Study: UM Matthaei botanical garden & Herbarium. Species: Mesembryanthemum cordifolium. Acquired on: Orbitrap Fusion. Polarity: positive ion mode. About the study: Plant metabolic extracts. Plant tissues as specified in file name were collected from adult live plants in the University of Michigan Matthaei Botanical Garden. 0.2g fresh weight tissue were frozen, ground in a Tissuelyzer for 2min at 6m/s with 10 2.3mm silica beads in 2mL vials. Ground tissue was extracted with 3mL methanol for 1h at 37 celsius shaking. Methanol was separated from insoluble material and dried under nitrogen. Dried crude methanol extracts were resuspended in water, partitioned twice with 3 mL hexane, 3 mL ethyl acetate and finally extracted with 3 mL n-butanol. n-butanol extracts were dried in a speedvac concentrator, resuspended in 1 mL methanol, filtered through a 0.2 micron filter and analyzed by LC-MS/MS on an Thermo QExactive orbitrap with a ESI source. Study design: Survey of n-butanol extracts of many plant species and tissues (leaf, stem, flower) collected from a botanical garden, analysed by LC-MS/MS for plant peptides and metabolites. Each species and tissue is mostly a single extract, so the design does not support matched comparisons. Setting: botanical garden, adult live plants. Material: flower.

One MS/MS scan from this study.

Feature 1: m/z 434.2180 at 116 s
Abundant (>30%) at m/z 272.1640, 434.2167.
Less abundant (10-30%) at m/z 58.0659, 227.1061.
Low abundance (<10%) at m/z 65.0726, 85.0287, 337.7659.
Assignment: Tentative composition C23H32NO7+. (p = 0.82).
Peak formulas, by exact mass: 434.2167: precursor; 272.1640: C17H22NO2+; 227.1061: C15H15O2+; 85.0287: C4H5O2+; 58.0659: C3H8N+
